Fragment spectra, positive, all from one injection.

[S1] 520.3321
70.0658   8 / 74.1057   6 / 89.0601   100 = C4H9O2+ from *CCOCCO / 98.0653   6 / 112.1037   6 / 131.0700   6 = C6H11O3+ / 133.0858   53 = C6H13O3+ from *CCOCCOCCO / 173.1613   6 / 177.1117   13 = C8H17O4+ from *CCOCCOCCOCCO / 198.0417   7 / 258.9277   8 / 260.7850   7 / 374.7483   6 / 380.7355   7 / 414.4412   7 / 418.4131   7
Annotation: [M+NH4]+ of C22H46O12, probably undecaethylene glycol, OCCOCCOCCOCCOCCOCCOCCOCCOCCOCCOCCO. This scan alone may not settle the call. Retention 2.7 min.
Chance of each structure for C22H46O12 [M+NH4]+: undecaethylene glycol, OCCOCCOCCOCCOCCOCCOCCOCCOCCOCCOCCO: 0.74; something else: 0.26

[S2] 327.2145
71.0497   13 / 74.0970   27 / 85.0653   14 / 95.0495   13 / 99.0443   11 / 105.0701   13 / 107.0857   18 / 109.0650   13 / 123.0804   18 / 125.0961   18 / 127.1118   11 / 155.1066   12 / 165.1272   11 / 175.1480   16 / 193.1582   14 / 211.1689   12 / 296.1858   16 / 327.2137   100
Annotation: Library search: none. Formula: undetermined. By mass alone: 165.1272 C11H17O+, 127.1118 C8H15O+, 125.0961 C8H13O+, 123.0804 C8H11O+, 109.0650 C7H9O+, 107.0857 C8H11+, 105.0701 C8H9+, 99.0443 C5H7O2+, 95.0495 C6H7O+, 85.0653 C5H9O+. Retention 2.7 min.

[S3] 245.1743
71.0497   22 = C4H7O+ (loss of C9H18O3) / 74.0970   100 / 85.0654   20 = C5H9O+ (loss of C8H16O3) / 93.0703   25 = C7H9+ (loss of C6H16O4) / 99.0444   28 = C5H7O2+ (loss of C8H18O2) / 99.0808   26 = C6H11O+ (loss of C7H14O3) / 109.1013   66 = C8H13+ (loss of C5H12O4) / 119.0857   25 = C9H11+ (loss of C4H14O4) / 121.1012   30 = C9H13+ (loss of C4H12O4) / 123.0805   85 = C8H11O+ (loss of C5H14O3) / 124.0871   68 / 125.0961   28 = C8H13O+ (loss of C5H12O3) / 127.1117   34 = C8H15O+ (loss of C5H10O3) / 133.1011   39 = C10H13+ (loss of C3H12O4) / 151.1116   62 = C10H15O+ (loss of C3H10O3) / 173.1320   23 = C13H17+ (loss of H8O4) / 191.1428   26 = C13H19O+ (loss of 3 H2O) / 209.1533   82 = C13H21O2+ (loss of 2 H2O)
Annotation: C13H25O4+; most likely C13H24O4 as [M+H]+. No structure assigned. Retention 2.7 min.

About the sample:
Species: Homo sapiens
Instrument: Q Exactive
Study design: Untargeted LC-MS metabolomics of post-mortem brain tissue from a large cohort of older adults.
Material: brain tissue
Title: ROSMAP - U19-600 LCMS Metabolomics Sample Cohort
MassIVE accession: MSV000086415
